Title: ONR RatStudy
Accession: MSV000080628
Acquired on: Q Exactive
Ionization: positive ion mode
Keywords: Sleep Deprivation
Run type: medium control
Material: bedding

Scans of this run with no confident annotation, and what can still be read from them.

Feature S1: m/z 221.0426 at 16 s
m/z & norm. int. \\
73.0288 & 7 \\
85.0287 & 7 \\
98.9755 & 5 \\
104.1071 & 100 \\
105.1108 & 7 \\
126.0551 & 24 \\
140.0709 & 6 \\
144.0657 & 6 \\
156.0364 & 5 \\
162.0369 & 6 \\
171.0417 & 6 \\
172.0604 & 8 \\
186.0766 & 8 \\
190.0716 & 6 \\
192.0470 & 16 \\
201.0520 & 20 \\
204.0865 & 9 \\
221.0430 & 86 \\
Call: Ion formula probably C6H14KO6+. Another ion of the same compound would help confirm this. Much of the strong signal is not assigned to this ion.

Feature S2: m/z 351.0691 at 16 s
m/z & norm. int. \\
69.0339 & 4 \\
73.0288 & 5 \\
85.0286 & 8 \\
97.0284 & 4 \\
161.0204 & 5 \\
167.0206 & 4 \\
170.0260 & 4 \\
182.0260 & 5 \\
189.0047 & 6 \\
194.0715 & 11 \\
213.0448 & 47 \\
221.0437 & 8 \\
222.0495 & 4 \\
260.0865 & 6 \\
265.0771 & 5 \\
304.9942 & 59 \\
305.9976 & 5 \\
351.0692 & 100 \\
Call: Small ions: 85.0286 C4H5O2+, 73.0288 C3H5O2+, 69.0339 C4H5O+.

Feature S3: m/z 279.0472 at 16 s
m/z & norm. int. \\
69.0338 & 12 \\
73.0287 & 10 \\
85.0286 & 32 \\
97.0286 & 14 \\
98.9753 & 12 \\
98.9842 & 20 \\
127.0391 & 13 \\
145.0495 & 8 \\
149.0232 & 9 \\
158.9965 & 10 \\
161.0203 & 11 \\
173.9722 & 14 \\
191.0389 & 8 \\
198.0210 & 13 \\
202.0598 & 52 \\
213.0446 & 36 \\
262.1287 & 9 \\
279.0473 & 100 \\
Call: Precursor loses C6H12O6 to 98.9842. Small ions: 97.0286 C5H5O2+, 85.0286 C4H5O2+, 73.0287 C3H5O2+, 69.0338 C4H5O+. Candidate ion formulas, none certain: C9H15N2O4S2+ (78% of fragment height).

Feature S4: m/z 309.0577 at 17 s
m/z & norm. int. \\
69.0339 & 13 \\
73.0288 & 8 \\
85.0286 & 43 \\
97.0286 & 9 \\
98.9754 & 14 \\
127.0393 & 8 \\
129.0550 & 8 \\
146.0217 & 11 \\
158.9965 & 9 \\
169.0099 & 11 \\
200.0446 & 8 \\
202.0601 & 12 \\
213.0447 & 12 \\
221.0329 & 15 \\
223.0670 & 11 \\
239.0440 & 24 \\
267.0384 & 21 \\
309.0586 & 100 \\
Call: Small ions: 129.0550 C6H9O3+, 127.0393 C6H7O3+, 85.0286 C4H5O2+, 73.0288 C3H5O2+, 69.0339 C4H5O+.

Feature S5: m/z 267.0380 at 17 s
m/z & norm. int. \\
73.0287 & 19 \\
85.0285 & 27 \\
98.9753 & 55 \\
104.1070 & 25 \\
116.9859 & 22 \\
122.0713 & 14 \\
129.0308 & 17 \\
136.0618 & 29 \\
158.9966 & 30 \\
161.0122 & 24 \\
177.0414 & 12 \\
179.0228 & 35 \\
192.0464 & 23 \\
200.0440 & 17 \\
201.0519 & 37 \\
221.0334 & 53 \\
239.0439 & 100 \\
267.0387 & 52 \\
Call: Likely metal adduct ion. A better scan would help confirm this. Confidence 0.70.

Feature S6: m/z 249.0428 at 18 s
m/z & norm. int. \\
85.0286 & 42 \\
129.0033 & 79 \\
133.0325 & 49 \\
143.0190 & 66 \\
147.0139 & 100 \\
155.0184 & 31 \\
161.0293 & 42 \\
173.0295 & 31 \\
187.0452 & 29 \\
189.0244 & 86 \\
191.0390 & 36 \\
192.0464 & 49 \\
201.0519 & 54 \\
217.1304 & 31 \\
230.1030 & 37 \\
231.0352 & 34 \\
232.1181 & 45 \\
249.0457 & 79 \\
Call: Small ions: 85.0286 C4H5O2+.

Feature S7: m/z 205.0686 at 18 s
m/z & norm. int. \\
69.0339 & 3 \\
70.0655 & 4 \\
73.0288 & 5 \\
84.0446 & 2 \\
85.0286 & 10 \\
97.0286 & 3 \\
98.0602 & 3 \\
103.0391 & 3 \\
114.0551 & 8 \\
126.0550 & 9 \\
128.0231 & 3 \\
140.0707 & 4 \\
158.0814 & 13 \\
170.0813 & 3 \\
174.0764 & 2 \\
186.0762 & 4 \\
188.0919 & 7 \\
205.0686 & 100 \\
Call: Small ions: 114.0551 C5H8NO2+, 84.0446 C4H6NO+, 70.0655 C4H8N+, 69.0339 C4H5O+. Often a marker: 84.0446 (glutamate or glutamine fragment), 70.0655 (proline immonium); isomers are possible.

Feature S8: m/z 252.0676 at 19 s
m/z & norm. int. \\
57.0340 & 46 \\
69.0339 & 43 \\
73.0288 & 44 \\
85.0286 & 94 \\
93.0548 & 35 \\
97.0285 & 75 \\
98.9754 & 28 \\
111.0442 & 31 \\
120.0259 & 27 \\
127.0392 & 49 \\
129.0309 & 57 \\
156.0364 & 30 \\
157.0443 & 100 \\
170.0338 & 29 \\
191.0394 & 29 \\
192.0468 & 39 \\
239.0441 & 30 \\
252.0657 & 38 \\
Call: Precursor loses C2H4O2 to 192.0468, C5H8O4 to 120.0259. Small ions: 127.0392 C6H7O3+, 93.0548 C3H9O3+, 85.0286 C4H5O2+, 73.0288 C3H5O2+, 69.0339 C4H5O+, 57.0340 C3H5O+.

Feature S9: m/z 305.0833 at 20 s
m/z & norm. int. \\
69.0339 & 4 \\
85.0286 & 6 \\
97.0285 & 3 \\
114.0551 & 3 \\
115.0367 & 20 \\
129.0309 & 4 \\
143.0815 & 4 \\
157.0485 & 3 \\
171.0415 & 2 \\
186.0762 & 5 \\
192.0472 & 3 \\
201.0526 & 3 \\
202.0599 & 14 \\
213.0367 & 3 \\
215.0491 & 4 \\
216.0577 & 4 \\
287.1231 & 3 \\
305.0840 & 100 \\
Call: Ion C10H18NaO9+, likely [M+Na]+ of C10H18O9; structure open.

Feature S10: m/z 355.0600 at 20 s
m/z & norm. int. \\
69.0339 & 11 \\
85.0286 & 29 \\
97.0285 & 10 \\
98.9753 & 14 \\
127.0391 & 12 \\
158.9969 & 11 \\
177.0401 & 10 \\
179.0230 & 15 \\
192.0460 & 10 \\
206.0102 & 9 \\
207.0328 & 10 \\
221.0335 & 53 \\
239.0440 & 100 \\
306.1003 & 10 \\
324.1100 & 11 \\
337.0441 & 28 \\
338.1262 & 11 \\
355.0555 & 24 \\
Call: Small ions: 85.0286 C4H5O2+, 69.0339 C4H5O+. Candidate ion formulas, none certain: C14H15N2O7S+ (73% of fragment height).

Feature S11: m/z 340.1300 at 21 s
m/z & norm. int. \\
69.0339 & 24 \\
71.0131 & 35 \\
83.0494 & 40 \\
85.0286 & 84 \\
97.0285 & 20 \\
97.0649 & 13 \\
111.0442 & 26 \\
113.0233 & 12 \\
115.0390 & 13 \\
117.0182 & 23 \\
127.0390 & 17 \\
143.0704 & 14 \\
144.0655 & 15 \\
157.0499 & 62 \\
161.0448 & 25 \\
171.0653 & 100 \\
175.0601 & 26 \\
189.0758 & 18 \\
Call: Candidate ion formulas, none certain: C16H23NO5P+ (100% of fragment height). Under C16H23NO5P+: fragment formulas: 111.0442 C6H7O2+, 97.0649 C6H9O+, 97.0285 C5H5O2+, 85.0286 C4H5O2+, 83.0494 C5H7O+, 71.0131 C3H3O2+, 69.0339 C4H5O+.

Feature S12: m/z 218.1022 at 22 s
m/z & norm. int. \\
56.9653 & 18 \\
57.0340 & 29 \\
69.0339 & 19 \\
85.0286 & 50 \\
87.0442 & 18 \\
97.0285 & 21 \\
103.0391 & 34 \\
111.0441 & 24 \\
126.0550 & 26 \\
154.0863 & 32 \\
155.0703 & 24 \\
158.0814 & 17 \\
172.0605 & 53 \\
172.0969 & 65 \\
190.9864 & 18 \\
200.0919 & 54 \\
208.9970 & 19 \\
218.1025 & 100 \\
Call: Ion C9H16NO5+, likely [M+H]+ of C9H15NO5; structure open. Confidence 0.84.
Peak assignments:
- 218.1025 = precursor
- 200.0919 = C9H14NO4+ (loss of H2O)
- 172.0969 = C8H14NO3+ (loss of CH2O2)
- 172.0605 = C7H10NO4+ (loss of C2H6O)
- 158.0814 = C7H12NO3+ (loss of C2H4O2)
- 155.0703 = C8H11O3+ (loss of CH5NO2)
- 154.0863 = C8H12NO2+ (loss of CH2O2 + H2O)
- 126.0550 = C6H8NO2+ (loss of C3H8O3)
- 111.0441 = C6H7O2+
- 103.0391 = C4H7O3+
- 97.0285 = C5H5O2+
- 87.0442 = C4H7O2+
- 85.0286 = C4H5O2+
- 69.0339 = C4H5O+
- 57.0340 = C3H5O+

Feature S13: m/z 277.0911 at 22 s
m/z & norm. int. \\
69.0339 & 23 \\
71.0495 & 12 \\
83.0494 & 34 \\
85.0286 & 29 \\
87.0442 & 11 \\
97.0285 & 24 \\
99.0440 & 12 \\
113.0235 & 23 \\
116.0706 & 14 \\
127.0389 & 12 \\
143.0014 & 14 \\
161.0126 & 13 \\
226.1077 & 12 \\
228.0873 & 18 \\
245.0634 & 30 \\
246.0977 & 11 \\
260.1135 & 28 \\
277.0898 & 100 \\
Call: Precursor loses C6H12O6 to 97.0285. Small ions: 116.0706 C5H10NO2+, 113.0235 C5H5O3+, 87.0442 C4H7O2+, 85.0286 C4H5O2+, 83.0494 C5H7O+, 71.0495 C4H7O+, 69.0339 C4H5O+.

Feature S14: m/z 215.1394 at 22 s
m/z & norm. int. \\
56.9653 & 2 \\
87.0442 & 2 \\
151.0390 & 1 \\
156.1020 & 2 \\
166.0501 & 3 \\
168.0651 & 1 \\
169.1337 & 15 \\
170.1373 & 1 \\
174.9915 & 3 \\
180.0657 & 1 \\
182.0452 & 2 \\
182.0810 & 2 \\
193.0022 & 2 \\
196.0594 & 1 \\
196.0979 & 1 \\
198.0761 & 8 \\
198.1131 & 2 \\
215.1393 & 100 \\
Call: Ion C10H19N2O3+, likely [M+H]+ of C10H18N2O3; structure open.

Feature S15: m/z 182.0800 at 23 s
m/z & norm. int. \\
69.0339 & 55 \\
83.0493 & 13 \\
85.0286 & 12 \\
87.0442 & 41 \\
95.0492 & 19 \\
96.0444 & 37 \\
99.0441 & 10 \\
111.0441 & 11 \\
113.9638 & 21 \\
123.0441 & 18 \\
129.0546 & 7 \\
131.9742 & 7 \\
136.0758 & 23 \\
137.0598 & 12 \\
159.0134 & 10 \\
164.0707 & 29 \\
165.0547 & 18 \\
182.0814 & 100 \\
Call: Likely Tyrosine, NC(Cc1ccc(O)cc1)C(=O)O (C9H11NO3, [M+H]+). A better scan would help confirm this. Confidence 0.74.
Peak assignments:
- 182.0814 = precursor
- 165.0547 = C9H9O3+ (loss of NH3)
- 164.0707 = C9H10NO2+ (loss of H2O)
- 137.0598 = C8H9O2+ (loss of CH3NO)
- 136.0758 = C8H10NO+ tyrosine immonium
- 129.0546 = C6H9O3+ (loss of C3H3N)
- 123.0441 = C7H7O2+ (loss of C2H5NO)
- 111.0441 = C6H7O2+ (loss of C3H5NO)
- 99.0441 = C5H7O2+ (loss of C4H5NO)
- 96.0444 = C5H6NO+ (loss of C4H6O2)
- 95.0492 = C6H7O+ (loss of C3H5NO2)
- 87.0442 = C4H7O2+ (loss of C5H5NO)
- 85.0286 = C4H5O2+ (loss of C5H7NO)
- 83.0493 = C5H7O+ (loss of C4H5NO2)
- 69.0339 = C4H5O+
Chance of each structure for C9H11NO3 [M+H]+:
- Tyrosine, NC(Cc1ccc(O)cc1)C(=O)O, p=0.74
- something else, p=0.26

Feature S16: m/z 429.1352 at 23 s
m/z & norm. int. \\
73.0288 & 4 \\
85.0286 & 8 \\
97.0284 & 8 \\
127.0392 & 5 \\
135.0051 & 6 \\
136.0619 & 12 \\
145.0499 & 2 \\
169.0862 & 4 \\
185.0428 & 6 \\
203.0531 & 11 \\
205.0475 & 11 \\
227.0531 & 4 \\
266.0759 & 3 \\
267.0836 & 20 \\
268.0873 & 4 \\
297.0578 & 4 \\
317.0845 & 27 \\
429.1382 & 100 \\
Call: Ion formula probably C17H26NaO11+. Confidence 0.57.
Peak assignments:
- 429.1382 = precursor
- 317.0845 = C11H18NaO9+
- 297.0578 = C11H14NaO8+
- 267.0836 = C11H16NaO6+
- 266.0759 = C11H15NaO6+•
- 227.0531 = C8H12NaO6+
- 205.0475 = C9H10NaO4+
- 203.0531 = C6H12NaO6+
- 185.0428 = C6H10NaO5+
- 169.0862 = C9H13O3+
- 145.0499 = C6H9O4+
- 135.0051 = C5H4NaO3+
- 127.0392 = C6H7O3+
- 97.0284 = C5H5O2+
- 85.0286 = C4H5O2+
- 73.0288 = C3H5O2+

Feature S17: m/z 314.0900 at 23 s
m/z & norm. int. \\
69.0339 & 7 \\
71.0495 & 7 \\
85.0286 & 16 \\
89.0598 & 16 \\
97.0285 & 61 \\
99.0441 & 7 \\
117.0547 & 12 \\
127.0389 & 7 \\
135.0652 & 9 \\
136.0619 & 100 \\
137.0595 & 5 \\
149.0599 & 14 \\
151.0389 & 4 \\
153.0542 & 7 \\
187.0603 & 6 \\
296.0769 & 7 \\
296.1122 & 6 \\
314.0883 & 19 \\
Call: Tentatively 5'-Deoxy-5'-(methylsulfinyl)adenosine, C[S+]([O-])CC1OC(n2cnc3c(N)ncnc32)C(O)C1O or a related isomer (C11H15N5O4S, [M+H]+). Confidence 0.59.
Peak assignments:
- 314.0883 = precursor
- 153.0542 = C8H9O3+
- 151.0389 = C8H7O3+
- 137.0595 = C8H9O2+
- 136.0619 = C5H6N5+
- 135.0652 = C5H11O4+
- 127.0389 = C6H7O3+
- 117.0547 = C5H9O3+
- 99.0441 = C5H7O2+
- 97.0285 = C5H5O2+
- 89.0598 = C4H9O2+
- 85.0286 = C4H5O2+
- 71.0495 = C4H7O+
- 69.0339 = C4H5O+
Chance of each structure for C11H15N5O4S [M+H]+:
- 5'-Deoxy-5'-(methylsulfinyl)adenosine, C[S+]([O-])CC1OC(n2cnc3c(N)ncnc32)C(O)C1O, p=0.18
- something else, p=0.82

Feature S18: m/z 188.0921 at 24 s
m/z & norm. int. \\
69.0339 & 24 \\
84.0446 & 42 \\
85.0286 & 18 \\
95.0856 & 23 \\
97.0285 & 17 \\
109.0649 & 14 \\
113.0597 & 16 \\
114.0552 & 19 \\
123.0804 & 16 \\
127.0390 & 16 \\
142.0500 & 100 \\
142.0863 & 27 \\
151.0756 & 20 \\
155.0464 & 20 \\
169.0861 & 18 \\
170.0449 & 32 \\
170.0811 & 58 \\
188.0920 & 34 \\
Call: Ion C8H14NO4+, likely [M+H]+ of C8H13NO4; structure open. Confidence 0.84.
Peak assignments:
- 188.0920 = precursor
- 170.0811 = C8H12NO3+ (loss of H2O)
- 142.0863 = C7H12NO2+ (loss of CH2O2)
- 142.0500 = C6H8NO3+ (loss of C2H6O)
- 127.0390 = C6H7O3+ (loss of C2H7NO)
- 114.0552 = C5H8NO2+ (loss of C3H6O2)
- 113.0597 = C6H9O2+ (loss of C2H5NO2)
- 109.0649 = C7H9O+ (loss of CH5NO3)
- 97.0285 = C5H5O2+ (loss of C3H9NO2)
- 95.0856 = C7H11+ (loss of CH3NO4)
- 85.0286 = C4H5O2+
- 84.0446 = C4H6NO+
- 69.0339 = C4H5O+

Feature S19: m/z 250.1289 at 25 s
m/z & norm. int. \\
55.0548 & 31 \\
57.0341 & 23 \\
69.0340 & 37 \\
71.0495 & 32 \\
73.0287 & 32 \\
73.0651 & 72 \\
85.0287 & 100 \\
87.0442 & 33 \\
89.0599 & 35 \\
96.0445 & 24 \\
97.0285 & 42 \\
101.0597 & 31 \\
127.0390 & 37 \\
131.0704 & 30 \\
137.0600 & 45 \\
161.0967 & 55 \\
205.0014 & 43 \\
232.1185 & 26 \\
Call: Ion formula probably C10H20NO6+. Confidence 0.83.
Peak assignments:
- 232.1185 = C10H18NO5+ (loss of H2O)
- 137.0600 = C8H9O2+
- 131.0704 = C6H11O3+
- 127.0390 = C6H7O3+
- 101.0597 = C5H9O2+
- 97.0285 = C5H5O2+
- 96.0445 = C5H6NO+
- 89.0599 = C4H9O2+
- 87.0442 = C4H7O2+
- 85.0287 = C4H5O2+
- 73.0651 = C4H9O+
- 73.0287 = C3H5O2+
- 71.0495 = C4H7O+
- 69.0340 = C4H5O+
- 57.0341 = C3H5O+
- 55.0548 = C4H7+

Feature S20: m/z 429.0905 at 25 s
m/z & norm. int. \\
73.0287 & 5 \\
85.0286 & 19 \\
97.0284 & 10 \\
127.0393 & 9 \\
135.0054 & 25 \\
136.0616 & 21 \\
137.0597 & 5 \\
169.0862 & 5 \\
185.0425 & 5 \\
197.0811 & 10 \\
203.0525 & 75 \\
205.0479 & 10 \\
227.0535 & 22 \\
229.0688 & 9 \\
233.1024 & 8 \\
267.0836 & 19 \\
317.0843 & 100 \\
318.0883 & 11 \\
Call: Small ions: 127.0393 C6H7O3+, 85.0286 C4H5O2+.

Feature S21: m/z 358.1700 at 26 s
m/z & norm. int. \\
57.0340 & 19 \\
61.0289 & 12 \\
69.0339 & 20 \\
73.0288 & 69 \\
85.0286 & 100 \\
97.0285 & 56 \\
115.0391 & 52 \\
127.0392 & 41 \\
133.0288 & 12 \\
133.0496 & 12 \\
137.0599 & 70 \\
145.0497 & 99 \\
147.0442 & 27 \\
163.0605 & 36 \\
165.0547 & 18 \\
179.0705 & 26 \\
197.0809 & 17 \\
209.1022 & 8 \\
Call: Tentatively Gaultherioside, CCOC1OC(COC2OCC(O)C(O)C2O)C(O)C(O)C1O or a related isomer (C13H24O10, [M+NH4]+). Confidence 0.53.
Peak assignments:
- 209.1022 = C8H17O6+
- 197.0809 = C10H13O4+
- 179.0705 = C10H11O3+
- 165.0547 = C9H9O3+
- 163.0605 = C6H11O5+
- 147.0442 = C9H7O2+
- 145.0497 = C6H9O4+
- 137.0599 = C8H9O2+
- 133.0496 = C5H9O4+
- 133.0288 = C8H5O2+
- 127.0392 = C6H7O3+
- 115.0391 = C5H7O3+
- 97.0285 = C5H5O2+
- 85.0286 = C4H5O2+
- 73.0288 = C3H5O2+
- 69.0339 = C4H5O+
- 61.0289 = C2H5O2+
- 57.0340 = C3H5O+
Chance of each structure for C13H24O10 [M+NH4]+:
- Gaultherioside, CCOC1OC(COC2OCC(O)C(O)C2O)C(O)C(O)C1O, p=0.53
- CCOC1OCC(O)C(O)C1OC1OC(CO)C(O)C(O)C1O, p=0.04
- something else, p=0.43

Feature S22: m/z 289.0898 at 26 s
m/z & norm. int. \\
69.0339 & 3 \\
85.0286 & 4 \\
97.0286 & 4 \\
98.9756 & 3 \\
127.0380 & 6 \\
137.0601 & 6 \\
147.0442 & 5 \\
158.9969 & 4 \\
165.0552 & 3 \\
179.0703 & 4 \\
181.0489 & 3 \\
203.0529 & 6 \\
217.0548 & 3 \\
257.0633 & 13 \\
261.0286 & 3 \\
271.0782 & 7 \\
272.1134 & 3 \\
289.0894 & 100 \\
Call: Ion formula probably C10H18NaO8+. Confidence 0.57.
Peak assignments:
- 289.0894 = precursor
- 271.0782 = C10H16NaO7+ (loss of H2O)
- 257.0633 = C9H14NaO7+ (loss of CH4O)
- 203.0529 = C6H12NaO6+ (loss of C4H6O2)
- 181.0489 = C9H9O4+
- 165.0552 = C9H9O3+
- 147.0442 = C9H7O2+
- 137.0601 = C8H9O2+
- 97.0286 = C5H5O2+
- 85.0286 = C4H5O2+
- 69.0339 = C4H5O+

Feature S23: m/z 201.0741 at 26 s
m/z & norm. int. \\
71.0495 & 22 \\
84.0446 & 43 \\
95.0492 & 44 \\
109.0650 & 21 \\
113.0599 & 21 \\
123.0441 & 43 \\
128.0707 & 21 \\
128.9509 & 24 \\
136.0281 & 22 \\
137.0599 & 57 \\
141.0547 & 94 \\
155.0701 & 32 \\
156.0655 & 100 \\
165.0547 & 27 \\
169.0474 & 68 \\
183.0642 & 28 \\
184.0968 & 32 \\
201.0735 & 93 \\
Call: Ion formula probably C7H14NaO5+. The call may need more than this one scan.

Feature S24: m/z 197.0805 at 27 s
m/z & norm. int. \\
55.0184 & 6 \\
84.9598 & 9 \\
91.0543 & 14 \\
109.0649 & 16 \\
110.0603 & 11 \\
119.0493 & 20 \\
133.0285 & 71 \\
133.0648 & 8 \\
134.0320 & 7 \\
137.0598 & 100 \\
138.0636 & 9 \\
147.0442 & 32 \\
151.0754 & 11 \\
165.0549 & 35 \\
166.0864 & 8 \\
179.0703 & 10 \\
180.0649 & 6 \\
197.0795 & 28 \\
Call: Ion formula probably C10H13O4+. A better scan would help confirm this. Confidence 0.75.
Peak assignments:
- 197.0795 = precursor
- 179.0703 = C10H11O3+ (loss of H2O)
- 165.0549 = C9H9O3+ (loss of CH4O)
- 151.0754 = C9H11O2+ (loss of CH2O2)
- 147.0442 = C9H7O2+ (loss of CH6O2)
- 137.0598 = C8H9O2+ (loss of C2H4O2)
- 133.0648 = C9H9O+ (loss of CH2O2 + H2O)
- 133.0285 = C8H5O2+ (loss of C2H8O2)
- 119.0493 = C8H7O+ (loss of C2H6O3)
- 109.0649 = C7H9O+ (loss of C3H4O3)
- 91.0543 = C7H7+
- 55.0184 = C3H3O+

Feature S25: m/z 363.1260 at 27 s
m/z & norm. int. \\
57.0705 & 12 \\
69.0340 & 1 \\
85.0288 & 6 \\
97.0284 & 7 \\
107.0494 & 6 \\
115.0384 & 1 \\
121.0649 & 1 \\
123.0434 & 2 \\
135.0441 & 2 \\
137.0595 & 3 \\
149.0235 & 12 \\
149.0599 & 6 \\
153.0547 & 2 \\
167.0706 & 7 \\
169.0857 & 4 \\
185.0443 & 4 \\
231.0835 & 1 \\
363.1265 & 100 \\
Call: Tentatively Gaultherioside, CCOC1OC(COC2OCC(O)C(O)C2O)C(O)C(O)C1O or a related isomer (C13H24O10, [M+Na]+). Class: Organooxygen compounds. Another ion of the same compound would help confirm this. Confidence 0.51.
Peak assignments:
- 363.1265 = precursor
- 231.0835 = C8H16NaO6+
- 185.0443 = C8H9O5+
- 169.0857 = C9H13O3+
- 167.0706 = C9H11O3+
- 153.0547 = C8H9O3+
- 149.0599 = C9H9O2+
- 149.0235 = C8H5O3+
- 137.0595 = C8H9O2+
- 135.0441 = C8H7O2+
- 123.0434 = C7H7O2+
- 121.0649 = C8H9O+
- 115.0384 = C5H7O3+
- 107.0494 = C7H7O+
- 97.0284 = C5H5O2+
- 85.0288 = C4H5O2+
- 69.0340 = C4H5O+
- 57.0705 = C4H9+
